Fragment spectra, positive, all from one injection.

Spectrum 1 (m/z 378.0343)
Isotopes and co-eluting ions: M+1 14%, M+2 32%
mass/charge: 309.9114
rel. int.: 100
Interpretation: Reads as inorganic or metal-containing ion. A better scan would help confirm this. (p = 0.78). RT 21.5 min. CE 35.

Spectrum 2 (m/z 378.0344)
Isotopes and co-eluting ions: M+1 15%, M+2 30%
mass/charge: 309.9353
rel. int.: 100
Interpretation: Reads as inorganic or metal-containing ion. A better scan would help confirm this. (p = 0.78). RT 21.5 min. CE 35.

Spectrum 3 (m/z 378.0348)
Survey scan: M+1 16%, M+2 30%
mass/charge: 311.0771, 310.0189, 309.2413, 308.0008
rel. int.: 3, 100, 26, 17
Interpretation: Reads as inorganic or metal-containing ion. A better scan would help confirm this. (p = 0.78). RT 21.8 min. CE 35.

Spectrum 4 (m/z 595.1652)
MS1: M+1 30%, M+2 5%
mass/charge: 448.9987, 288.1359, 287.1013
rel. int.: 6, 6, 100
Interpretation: Tentative composition C27H31O15+. A better scan would help confirm this. Much of the strong signal is not assigned to this ion. RT 21.9 min. CE 35.

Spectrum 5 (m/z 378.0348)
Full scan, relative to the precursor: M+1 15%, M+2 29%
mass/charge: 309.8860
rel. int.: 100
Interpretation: Reads as inorganic or metal-containing ion. A better scan would help confirm this. (p = 0.78). RT 22.0 min. CE 35.

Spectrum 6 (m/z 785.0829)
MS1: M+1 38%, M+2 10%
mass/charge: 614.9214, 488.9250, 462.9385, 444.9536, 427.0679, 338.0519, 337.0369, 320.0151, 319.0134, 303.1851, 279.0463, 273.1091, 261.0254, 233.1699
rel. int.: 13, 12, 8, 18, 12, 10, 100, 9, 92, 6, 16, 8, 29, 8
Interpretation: Tentative composition C34H25O22+. A better scan would help confirm this. (p = 0.80). RT 22.1 min. CE 35.
Annotated peaks: 261.0254 C9H9O9+; 319.0134 C7H11O14+

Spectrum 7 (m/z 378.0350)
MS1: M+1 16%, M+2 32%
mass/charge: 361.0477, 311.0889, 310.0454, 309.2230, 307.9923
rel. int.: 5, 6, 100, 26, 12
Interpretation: Reads as inorganic or metal-containing ion. A better scan would help confirm this. (p = 0.78). RT 22.2 min. CE 35.

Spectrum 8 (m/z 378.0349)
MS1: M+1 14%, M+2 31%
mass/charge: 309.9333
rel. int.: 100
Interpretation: Reads as inorganic or metal-containing ion. A better scan would help confirm this. (p = 0.78). RT 22.2 min. CE 35.

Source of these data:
Listed for the study as a whole: Jatropha curcas, blank sample
MS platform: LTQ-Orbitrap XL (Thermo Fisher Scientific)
Run details: dev stage: stage 2; isolate: KDRI2022_SE15_JC0002; organism: Jatropha curcas; tissue: fruit
Data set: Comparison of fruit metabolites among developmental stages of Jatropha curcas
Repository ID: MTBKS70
